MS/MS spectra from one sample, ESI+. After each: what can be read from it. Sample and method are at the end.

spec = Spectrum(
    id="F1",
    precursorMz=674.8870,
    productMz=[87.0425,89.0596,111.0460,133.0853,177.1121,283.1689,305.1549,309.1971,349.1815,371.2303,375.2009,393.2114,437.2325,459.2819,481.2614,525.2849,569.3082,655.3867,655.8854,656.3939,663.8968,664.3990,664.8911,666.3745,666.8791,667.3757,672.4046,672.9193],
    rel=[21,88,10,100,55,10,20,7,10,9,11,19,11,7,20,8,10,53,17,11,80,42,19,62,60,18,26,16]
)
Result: By mass alone: 89.0596 C4H9O2+. Possible markers: 89.0596 (polyethylene glycol unit). Elutes at 3.4 min.

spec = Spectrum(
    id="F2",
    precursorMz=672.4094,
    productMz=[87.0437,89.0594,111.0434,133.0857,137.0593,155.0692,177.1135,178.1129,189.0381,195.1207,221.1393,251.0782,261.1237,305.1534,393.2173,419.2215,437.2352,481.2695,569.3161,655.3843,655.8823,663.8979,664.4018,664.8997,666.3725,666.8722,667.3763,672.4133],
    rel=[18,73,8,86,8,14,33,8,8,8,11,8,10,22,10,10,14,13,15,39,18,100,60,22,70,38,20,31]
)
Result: Mass differences fit NH3 to 655.3843. By mass alone: 89.0594 C4H9O2+, 87.0437 C4H7O2+. Possible markers: 89.0594 (polyethylene glycol unit). Elutes at 3.4 min.

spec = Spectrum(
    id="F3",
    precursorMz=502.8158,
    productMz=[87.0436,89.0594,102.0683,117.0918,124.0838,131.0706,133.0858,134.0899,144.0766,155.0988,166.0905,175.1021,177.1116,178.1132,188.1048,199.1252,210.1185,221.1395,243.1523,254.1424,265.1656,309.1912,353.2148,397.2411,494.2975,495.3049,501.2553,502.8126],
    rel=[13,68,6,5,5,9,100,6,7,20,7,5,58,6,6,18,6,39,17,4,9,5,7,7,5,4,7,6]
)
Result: By mass alone: 131.0706 C6H11O3+, 89.0594 C4H9O2+, 87.0436 C4H7O2+. Possible markers: 89.0594 (polyethylene glycol unit). Elutes at 3.4 min.

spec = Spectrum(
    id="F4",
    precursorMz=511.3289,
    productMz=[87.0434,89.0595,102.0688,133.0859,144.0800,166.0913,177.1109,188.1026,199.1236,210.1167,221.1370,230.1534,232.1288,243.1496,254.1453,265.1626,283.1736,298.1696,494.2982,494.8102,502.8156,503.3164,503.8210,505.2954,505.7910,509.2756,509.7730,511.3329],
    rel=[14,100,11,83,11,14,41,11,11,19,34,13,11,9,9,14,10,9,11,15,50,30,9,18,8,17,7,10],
    annotation=["C4H7O2+","","","","","","","","","","","","","","","C12H25O6+","C12H27O7+","","","","","","","","","","",""]
)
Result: Best ion formula, uncertain: C28H47O8+. A better scan would help confirm this. Estimated probability 0.81. Elutes at 3.4 min.

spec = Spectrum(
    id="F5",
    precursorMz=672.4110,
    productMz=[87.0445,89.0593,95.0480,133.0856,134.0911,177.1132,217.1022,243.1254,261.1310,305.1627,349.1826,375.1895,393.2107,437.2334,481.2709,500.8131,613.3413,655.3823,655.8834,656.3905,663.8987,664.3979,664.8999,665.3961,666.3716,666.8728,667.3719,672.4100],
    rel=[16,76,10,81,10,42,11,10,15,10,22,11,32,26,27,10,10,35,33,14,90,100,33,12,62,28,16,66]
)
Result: Mass differences fit NH3 to 655.3823. By mass alone: 89.0593 C4H9O2+, 87.0445 C4H7O2+. Possible markers: 89.0593 (polyethylene glycol unit). Elutes at 3.4 min.

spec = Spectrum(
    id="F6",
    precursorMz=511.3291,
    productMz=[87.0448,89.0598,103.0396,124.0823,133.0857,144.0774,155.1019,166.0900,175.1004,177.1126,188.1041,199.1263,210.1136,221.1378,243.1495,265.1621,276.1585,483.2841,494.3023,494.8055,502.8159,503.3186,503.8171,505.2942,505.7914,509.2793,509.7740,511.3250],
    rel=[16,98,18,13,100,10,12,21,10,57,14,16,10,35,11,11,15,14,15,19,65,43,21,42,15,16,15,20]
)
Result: Best ion formula, uncertain: C28H47O8+. A better scan would help confirm this. Elutes at 3.4 min.

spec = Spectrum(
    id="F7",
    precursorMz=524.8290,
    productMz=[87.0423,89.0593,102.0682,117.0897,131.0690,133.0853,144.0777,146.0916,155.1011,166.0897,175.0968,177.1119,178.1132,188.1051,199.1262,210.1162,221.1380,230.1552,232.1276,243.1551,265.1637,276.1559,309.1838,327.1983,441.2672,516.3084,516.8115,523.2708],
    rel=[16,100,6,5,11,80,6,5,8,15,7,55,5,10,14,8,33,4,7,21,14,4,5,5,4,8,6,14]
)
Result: By mass alone: 146.0916 C5H12N3O2+, 89.0593 C4H9O2+. Possible markers: 89.0593 (polyethylene glycol unit). Elutes at 3.4 min.

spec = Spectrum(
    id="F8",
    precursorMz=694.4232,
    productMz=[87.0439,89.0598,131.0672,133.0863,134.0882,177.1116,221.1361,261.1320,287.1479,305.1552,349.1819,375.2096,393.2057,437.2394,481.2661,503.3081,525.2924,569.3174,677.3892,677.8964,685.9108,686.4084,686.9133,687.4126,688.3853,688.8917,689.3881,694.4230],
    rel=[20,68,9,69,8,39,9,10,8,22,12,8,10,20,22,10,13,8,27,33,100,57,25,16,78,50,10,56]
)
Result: Best ion formula, uncertain: C30H64NO16+. A better scan would help confirm this. Much of the strong signal is not assigned to this ion. Elutes at 3.4 min.

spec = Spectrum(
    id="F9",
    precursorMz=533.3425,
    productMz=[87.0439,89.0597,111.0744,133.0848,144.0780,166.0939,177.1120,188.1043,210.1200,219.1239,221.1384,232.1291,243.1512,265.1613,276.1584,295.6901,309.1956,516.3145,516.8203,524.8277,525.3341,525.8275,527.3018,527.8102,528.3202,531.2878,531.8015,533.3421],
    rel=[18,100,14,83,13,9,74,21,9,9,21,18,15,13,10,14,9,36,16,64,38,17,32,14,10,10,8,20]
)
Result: Mass differences fit NH3 to 516.3145. Ranked ion formulas (unconfirmed): C26H49N2O9+, score 0.52. Top candidate: [M+NH4]+ of C26H45NO9. Under C26H49N2O9+: fragments: 516.3145 C26H46NO9+, 276.1584 C16H22NO3+, 221.1384 C10H21O5+, 177.1120 C8H17O4+, 89.0597 C4H9O2+, 87.0439 C4H7O2+. Elutes at 3.5 min.

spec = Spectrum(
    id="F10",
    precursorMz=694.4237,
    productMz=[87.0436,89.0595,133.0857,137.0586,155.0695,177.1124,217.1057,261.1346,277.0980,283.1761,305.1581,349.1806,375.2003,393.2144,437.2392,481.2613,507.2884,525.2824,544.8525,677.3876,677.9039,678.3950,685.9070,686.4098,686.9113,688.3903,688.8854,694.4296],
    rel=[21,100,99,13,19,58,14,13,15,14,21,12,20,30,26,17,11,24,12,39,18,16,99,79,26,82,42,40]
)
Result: Best ion formula, uncertain: C30H64NO16+. A better scan would help confirm this. Elutes at 3.5 min.

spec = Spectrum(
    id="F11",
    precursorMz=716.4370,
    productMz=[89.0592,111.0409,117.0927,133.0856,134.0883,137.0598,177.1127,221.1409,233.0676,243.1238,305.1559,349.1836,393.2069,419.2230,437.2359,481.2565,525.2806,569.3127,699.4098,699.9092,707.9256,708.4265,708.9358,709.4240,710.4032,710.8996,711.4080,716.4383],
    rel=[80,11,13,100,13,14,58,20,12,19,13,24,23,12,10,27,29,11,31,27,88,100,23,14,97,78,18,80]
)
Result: Mass differences fit NH3 to 699.4098. By mass alone: 89.0592 C4H9O2+. Possible markers: 89.0592 (polyethylene glycol unit). Elutes at 3.5 min.

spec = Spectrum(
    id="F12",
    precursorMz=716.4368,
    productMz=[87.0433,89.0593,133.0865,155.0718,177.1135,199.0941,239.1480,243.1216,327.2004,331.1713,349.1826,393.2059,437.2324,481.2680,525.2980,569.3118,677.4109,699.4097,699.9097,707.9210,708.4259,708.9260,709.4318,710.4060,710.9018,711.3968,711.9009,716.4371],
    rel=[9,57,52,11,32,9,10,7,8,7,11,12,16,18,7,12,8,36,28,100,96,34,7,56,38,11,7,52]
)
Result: Mass differences fit NH3 to 699.4097. By mass alone: 89.0593 C4H9O2+, 87.0433 C4H7O2+. Possible markers: 89.0593 (polyethylene glycol unit). Elutes at 3.5 min.

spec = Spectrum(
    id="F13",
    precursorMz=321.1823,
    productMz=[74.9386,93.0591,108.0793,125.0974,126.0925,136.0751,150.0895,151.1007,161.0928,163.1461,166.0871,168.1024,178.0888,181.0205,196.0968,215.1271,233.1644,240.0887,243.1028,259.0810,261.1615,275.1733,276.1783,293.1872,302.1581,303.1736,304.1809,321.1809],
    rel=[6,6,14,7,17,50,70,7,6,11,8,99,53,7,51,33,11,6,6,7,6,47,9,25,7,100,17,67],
    annotation=["","","","","","C8H10NO+ (loss of C9H15NO3)","","","C6H13N2O3+ (loss of C11H12O)","","","C9H14NO2+ (loss of C8H11NO2)","","","C10H14NO3+ (loss of C7H11NO)","C11H19O4+ (loss of C6H6N2)","C14H21N2O+ (loss of C3H4O3)","","","","","C16H23N2O2+ (loss of CH2O2)","","C16H25N2O3+ (loss of CO)","","","","C17H25N2O4+ precursor"]
)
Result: C17H25N2O4+; most likely C17H24N2O4 as [M+H]+. No structure assigned. A better scan would help confirm this. Estimated probability 0.81. Elutes at 3.5 min.

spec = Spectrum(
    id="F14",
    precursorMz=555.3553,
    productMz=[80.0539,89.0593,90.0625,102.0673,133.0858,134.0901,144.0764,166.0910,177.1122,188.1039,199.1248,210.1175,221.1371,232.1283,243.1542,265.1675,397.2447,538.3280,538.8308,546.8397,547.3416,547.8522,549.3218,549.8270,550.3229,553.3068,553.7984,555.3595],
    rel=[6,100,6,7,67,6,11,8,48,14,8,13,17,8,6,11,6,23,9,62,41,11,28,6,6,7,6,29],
    annotation=["","C4H9O2+","","","","","","","C8H17O4+","","","","C10H21O5+","","","","C18H37O9+ (loss of C12H14)","","","","","","","","","","",""]
)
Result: Best ion formula, uncertain: C30H51O9+. A better scan would help confirm this. Estimated probability 0.60. Elutes at 3.5 min.

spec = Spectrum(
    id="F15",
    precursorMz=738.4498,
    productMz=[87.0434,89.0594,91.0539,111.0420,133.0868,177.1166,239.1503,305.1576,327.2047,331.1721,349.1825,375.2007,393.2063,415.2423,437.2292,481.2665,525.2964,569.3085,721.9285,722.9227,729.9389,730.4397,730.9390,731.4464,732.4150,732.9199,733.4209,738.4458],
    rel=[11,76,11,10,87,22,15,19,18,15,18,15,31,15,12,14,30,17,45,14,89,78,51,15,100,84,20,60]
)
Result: By mass alone: 91.0539 C7H7+, 89.0594 C4H9O2+, 87.0434 C4H7O2+. Possible markers: 89.0594 (polyethylene glycol unit). Elutes at 3.5 min.

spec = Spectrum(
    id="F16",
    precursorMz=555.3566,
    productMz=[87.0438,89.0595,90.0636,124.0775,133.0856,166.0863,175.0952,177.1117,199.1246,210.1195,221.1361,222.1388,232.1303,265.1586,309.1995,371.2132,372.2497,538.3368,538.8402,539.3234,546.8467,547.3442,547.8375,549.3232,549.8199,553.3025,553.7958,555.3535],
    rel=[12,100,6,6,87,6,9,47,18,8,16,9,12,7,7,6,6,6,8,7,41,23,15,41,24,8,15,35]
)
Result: By mass alone: 89.0595 C4H9O2+, 87.0438 C4H7O2+. Possible markers: 89.0595 (polyethylene glycol unit). Elutes at 3.5 min.

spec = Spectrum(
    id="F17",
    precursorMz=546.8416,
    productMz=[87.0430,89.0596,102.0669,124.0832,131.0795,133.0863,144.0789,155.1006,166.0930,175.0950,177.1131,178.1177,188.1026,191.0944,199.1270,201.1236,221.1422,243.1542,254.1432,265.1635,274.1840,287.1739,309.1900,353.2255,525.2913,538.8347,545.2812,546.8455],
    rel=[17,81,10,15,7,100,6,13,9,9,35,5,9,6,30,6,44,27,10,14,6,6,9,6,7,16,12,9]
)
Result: By mass alone: 89.0596 C4H9O2+, 87.0430 C4H7O2+. Possible markers: 89.0596 (polyethylene glycol unit). Elutes at 3.5 min.

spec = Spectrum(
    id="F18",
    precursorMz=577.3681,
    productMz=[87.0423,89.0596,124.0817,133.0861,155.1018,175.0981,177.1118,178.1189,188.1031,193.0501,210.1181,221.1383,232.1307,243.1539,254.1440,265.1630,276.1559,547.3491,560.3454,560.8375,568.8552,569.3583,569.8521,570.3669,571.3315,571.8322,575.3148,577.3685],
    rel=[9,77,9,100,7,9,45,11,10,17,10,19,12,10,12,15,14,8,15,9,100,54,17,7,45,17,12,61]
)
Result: By mass alone: 89.0596 C4H9O2+. Possible markers: 89.0596 (polyethylene glycol unit). Elutes at 3.5 min.

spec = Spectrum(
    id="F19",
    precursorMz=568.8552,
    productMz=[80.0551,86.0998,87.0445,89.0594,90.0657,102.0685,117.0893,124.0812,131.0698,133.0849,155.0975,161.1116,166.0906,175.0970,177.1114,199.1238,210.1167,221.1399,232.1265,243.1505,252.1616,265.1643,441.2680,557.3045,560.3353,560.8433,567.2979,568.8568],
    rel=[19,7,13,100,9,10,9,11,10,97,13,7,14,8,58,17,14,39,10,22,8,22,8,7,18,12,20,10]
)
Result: By mass alone: 89.0594 C4H9O2+, 87.0445 C4H7O2+. Possible markers: 89.0594 (polyethylene glycol unit). Elutes at 3.5 min.

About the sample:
Sample origin: Homo sapiens
Acquired on: maXis
Study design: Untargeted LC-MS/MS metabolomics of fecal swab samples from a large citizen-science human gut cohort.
Material: feces
Extract: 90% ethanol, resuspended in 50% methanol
Title: AmericanGut3K dataset
